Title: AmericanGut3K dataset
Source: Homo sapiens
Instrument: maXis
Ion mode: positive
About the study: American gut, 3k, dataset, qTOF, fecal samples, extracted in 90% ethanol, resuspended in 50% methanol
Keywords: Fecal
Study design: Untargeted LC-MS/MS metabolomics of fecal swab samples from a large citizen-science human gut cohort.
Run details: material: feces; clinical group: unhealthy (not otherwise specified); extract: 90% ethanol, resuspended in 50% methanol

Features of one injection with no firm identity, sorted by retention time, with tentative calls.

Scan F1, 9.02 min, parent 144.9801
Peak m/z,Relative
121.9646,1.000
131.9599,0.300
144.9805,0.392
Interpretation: Ion formula C2H7ClO3P+; adduct and structure open. A better scan would help confirm this. Some main peaks are unassigned, so the spectrum may be mixed.

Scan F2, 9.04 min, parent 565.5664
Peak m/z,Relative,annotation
117.0890,0.062,C6H13O2+
121.0997,0.034,
146.1117,0.028,
175.1305,0.052,
264.2702,0.035,
281.2947,0.104,C18H37N2+
282.2782,1.000,C18H36NO+
283.2819,0.150,
299.3063,0.156,
300.3054,0.098,
309.3205,0.144,
310.3099,0.897,C20H40NO+
311.3152,0.139,
327.3376,0.215,C20H43N2O+
328.3389,0.045,
562.3281,0.034,
562.4091,0.039,
565.5678,0.881,precursor
Interpretation: [M+H]+ of C36H72N2O2; probably N-[2-(hexadecanoylamino)ethyl]octadecanamide, CCCCCCCCCCCCCCCCCC(=O)NCCNC(=O)CCCCCCCCCCCCCCC or a near isomer.
Structure candidates for C36H72N2O2 [M+H]+, most likely first: N-[2-(hexadecanoylamino)ethyl]octadecanamide, CCCCCCCCCCCCCCCCCC(=O)NCCNC(=O)CCCCCCCCCCCCCCC (72%); other (28%)

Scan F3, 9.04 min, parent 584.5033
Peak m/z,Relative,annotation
83.0845,0.078,C6H11+
117.0846,0.112,
175.1342,0.090,
186.1242,0.100,
215.1462,0.090,
221.2202,0.072,
233.1781,0.121,
244.1627,0.069,
252.2699,0.093,
264.2680,1.000,C18H34N+
266.2790,0.093,
273.1837,0.139,C18H25O2+
282.2738,0.128,
548.4998,0.081,
566.4919,0.561,C38H64NO2+ loss of H2O
567.5047,0.242,
582.3893,0.086,
582.5789,0.086,
Interpretation: Likely formula C38H65NO3 ([M+H]+, ion C38H66NO3+). Likely class: Sphingolipids.

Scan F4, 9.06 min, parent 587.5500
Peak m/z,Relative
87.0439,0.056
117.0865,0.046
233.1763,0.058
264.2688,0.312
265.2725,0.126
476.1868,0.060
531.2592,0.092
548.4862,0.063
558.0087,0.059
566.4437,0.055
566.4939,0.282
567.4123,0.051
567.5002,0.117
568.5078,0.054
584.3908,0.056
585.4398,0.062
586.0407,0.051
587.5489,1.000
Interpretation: Best ion formula, uncertain: C36H72N2NaO2+. This ion alone may not settle the call.

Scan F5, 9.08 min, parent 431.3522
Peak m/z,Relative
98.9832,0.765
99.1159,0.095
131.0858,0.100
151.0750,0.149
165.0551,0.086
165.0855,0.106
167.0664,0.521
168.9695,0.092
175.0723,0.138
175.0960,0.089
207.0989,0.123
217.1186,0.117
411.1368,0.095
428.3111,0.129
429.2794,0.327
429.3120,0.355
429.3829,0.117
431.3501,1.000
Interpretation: Best ion formula, uncertain: C28H47O3+. A better scan would help confirm this. Some main peaks are unassigned, so the spectrum may be mixed.

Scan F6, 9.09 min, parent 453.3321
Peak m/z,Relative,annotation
85.0291,0.049,C4H5O2+
98.9835,0.198,
145.1028,0.028,
157.1569,0.046,C10H21O+
187.0374,0.448,C11H7O3+
218.9232,0.038,
256.2676,0.029,
267.1767,0.068,
268.1761,0.049,
272.0874,0.040,
281.1513,0.051,C19H21O2+
284.8195,0.031,
293.2253,0.056,C22H29+
330.1419,0.037,
374.3354,0.043,
395.2214,0.029,
450.4134,0.035,
453.3324,1.000,precursor
Interpretation: Ion formula C30H45O3+; adduct and structure open. A better scan would help confirm this.

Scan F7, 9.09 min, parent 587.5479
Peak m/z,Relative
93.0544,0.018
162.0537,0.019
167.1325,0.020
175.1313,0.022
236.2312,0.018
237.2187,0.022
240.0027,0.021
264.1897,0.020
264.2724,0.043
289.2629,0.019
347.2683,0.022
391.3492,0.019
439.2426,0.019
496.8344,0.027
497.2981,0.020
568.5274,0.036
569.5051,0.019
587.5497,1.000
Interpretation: Best ion formula, uncertain: C36H72N2NaO2+. This ion alone may not settle the call.

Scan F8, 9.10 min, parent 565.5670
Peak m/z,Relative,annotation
281.2946,0.100,C18H37N2+
282.2783,0.708,C18H36NO+
283.2817,0.150,
284.2877,0.023,
299.3029,0.149,C18H39N2O+
300.3065,0.035,
309.3259,0.123,C20H41N2+
310.3095,0.808,C20H40NO+
311.3129,0.133,
327.3369,0.154,C20H43N2O+
328.3376,0.045,
565.5665,1.000,precursor
Interpretation: [M+H]+ of C36H72N2O2; probably N-[2-(hexadecanoylamino)ethyl]octadecanamide, CCCCCCCCCCCCCCCCCC(=O)NCCNC(=O)CCCCCCCCCCCCCCC or a near isomer. Likely class: Fatty Acyls.
Structure candidates for C36H72N2O2 [M+H]+, most likely first: N-[2-(hexadecanoylamino)ethyl]octadecanamide, CCCCCCCCCCCCCCCCCC(=O)NCCNC(=O)CCCCCCCCCCCCCCC (73%); other (27%)

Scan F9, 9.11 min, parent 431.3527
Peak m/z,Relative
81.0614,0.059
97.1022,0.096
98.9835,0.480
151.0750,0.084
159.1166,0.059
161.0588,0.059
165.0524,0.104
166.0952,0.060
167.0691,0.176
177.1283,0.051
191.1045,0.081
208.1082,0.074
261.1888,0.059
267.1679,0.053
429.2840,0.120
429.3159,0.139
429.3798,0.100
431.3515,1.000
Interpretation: Ion formula C28H47O3+; adduct and structure open. A better scan would help confirm this.

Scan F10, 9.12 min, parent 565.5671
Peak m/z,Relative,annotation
281.2955,0.121,C18H37N2+
282.2787,0.669,C18H36NO+
283.2818,0.149,
284.2921,0.016,
299.3043,0.157,C18H39N2O+
300.3090,0.028,
309.3259,0.124,C20H41N2+
310.3096,0.735,C20H40NO+
311.3134,0.157,
312.3163,0.017,
327.3340,0.111,C20H43N2O+
328.3403,0.036,
565.5659,1.000,precursor
Interpretation: [M+H]+ of C36H72N2O2; probably N-[2-(hexadecanoylamino)ethyl]octadecanamide, CCCCCCCCCCCCCCCCCC(=O)NCCNC(=O)CCCCCCCCCCCCCCC or a near isomer. Likely class: Fatty Acyls.
Structure candidates for C36H72N2O2 [M+H]+, most likely first: N-[2-(hexadecanoylamino)ethyl]octadecanamide, CCCCCCCCCCCCCCCCCC(=O)NCCNC(=O)CCCCCCCCCCCCCCC (73%); other (27%)

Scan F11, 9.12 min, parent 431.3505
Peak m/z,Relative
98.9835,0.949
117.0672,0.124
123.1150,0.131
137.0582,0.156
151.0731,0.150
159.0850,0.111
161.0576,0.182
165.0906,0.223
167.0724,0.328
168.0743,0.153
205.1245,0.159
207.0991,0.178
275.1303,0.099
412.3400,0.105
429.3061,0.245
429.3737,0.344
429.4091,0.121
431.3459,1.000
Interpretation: Best ion formula, uncertain: C28H47O3+. A better scan would help confirm this. Some main peaks are unassigned, so the spectrum may be mixed.

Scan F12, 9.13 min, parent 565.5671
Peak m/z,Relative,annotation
281.2934,0.121,C18H37N2+
282.2786,0.588,C18H36NO+
283.2817,0.120,
284.2853,0.015,
299.3053,0.145,C18H39N2O+
300.3092,0.030,
309.3252,0.130,C20H41N2+
310.3102,0.545,C20H40NO+
311.3134,0.129,
327.3365,0.095,C20H43N2O+
328.3383,0.032,
565.5672,1.000,precursor
Interpretation: [M+H]+ of C36H72N2O2; probably N-[2-(hexadecanoylamino)ethyl]octadecanamide, CCCCCCCCCCCCCCCCCC(=O)NCCNC(=O)CCCCCCCCCCCCCCC or a near isomer. Likely class: Fatty Acyls.
Structure candidates for C36H72N2O2 [M+H]+, most likely first: N-[2-(hexadecanoylamino)ethyl]octadecanamide, CCCCCCCCCCCCCCCCCC(=O)NCCNC(=O)CCCCCCCCCCCCCCC (73%); other (27%)

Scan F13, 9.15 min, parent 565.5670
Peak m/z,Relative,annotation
281.2914,0.142,C18H37N2+
282.2783,0.700,C18H36NO+
283.2812,0.142,
284.2842,0.019,
299.3042,0.136,C18H39N2O+
300.3100,0.033,
309.3245,0.122,C20H41N2+
310.3094,0.696,C20H40NO+
311.3126,0.156,
312.3167,0.017,
327.3366,0.134,C20H43N2O+
328.3383,0.024,
565.5669,1.000,precursor
Interpretation: [M+H]+ of C36H72N2O2; probably N-[2-(hexadecanoylamino)ethyl]octadecanamide, CCCCCCCCCCCCCCCCCC(=O)NCCNC(=O)CCCCCCCCCCCCCCC or a near isomer. Likely class: Fatty Acyls.
Structure candidates for C36H72N2O2 [M+H]+, most likely first: N-[2-(hexadecanoylamino)ethyl]octadecanamide, CCCCCCCCCCCCCCCCCC(=O)NCCNC(=O)CCCCCCCCCCCCCCC (73%); other (27%)

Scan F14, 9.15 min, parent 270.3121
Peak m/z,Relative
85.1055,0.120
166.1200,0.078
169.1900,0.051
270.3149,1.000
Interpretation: Ion formula C18H40N+; adduct and structure open. A better scan would help confirm this.

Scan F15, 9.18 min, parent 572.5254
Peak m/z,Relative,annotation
87.0418,0.267,
175.1354,0.078,
252.2661,0.102,C17H34N+
264.2684,0.189,C18H34N+
265.2530,0.089,C18H33O+
282.2789,0.363,C18H36NO+
300.2886,0.345,C18H38NO2+
301.2878,0.089,C22H37+
313.3192,0.096,
425.2354,0.091,
536.5065,0.234,
554.5117,0.628,C34H68NO4+ loss of H2O
555.5216,0.432,
569.4285,0.109,
569.4920,0.107,
569.5776,0.131,
570.4589,0.080,
572.5255,1.000,precursor
Interpretation: Best ion formula, uncertain: C34H70NO5+.

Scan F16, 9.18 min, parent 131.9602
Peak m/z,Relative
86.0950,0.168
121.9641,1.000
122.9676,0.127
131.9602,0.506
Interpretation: Likely inorganic or metal-containing ion. A better scan would help confirm this.

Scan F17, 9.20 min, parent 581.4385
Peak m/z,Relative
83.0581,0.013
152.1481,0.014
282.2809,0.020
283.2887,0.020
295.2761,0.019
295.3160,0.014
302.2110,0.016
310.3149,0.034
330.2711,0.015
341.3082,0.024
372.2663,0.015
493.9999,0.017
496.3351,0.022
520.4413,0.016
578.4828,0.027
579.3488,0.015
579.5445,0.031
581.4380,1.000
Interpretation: Best ion formula, uncertain: C32H62NaO7+. A better scan would help confirm this.

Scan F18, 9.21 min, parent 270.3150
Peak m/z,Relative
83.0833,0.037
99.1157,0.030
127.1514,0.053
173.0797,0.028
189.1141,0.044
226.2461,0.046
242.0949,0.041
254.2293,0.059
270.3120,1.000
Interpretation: Best ion formula, uncertain: C18H40N+.

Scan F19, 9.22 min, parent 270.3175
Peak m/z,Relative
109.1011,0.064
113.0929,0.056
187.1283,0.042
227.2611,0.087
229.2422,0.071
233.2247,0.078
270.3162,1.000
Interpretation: Best ion formula, uncertain: C18H40N+. A better scan would help confirm this.

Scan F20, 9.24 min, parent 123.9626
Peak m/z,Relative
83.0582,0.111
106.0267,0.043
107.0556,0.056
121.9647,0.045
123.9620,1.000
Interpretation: Likely inorganic or metal-containing ion. A better scan would help confirm this.

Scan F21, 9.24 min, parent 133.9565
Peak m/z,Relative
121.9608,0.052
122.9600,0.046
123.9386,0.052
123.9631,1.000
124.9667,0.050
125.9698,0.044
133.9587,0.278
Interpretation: Likely inorganic or metal-containing ion. A better scan would help confirm this.

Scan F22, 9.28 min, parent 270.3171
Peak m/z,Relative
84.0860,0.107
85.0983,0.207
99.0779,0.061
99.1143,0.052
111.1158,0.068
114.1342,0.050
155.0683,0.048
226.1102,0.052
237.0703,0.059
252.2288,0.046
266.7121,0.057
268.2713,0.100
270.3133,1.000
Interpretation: Ion formula C18H40N+; adduct and structure open. A better scan would help confirm this.

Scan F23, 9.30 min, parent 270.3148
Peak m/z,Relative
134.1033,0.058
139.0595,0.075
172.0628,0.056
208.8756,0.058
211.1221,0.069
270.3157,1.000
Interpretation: Best ion formula, uncertain: C18H40N+.

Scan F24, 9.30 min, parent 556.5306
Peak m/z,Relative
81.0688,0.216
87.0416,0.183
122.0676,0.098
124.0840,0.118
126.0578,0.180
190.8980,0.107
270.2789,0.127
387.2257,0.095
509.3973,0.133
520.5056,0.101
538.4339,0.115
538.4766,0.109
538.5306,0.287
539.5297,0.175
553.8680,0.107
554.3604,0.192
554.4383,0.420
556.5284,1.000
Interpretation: Best ion formula, uncertain: C34H70NO4+. A better scan would help confirm this.

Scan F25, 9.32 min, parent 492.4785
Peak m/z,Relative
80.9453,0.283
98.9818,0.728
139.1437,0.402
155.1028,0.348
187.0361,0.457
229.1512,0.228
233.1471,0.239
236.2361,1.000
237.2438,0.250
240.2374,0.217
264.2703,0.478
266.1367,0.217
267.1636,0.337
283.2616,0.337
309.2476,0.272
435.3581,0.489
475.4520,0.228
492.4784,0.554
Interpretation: Ion formula C32H62NO2+; adduct and structure open. A better scan would help confirm this. Some main peaks are unassigned, so the spectrum may be mixed.
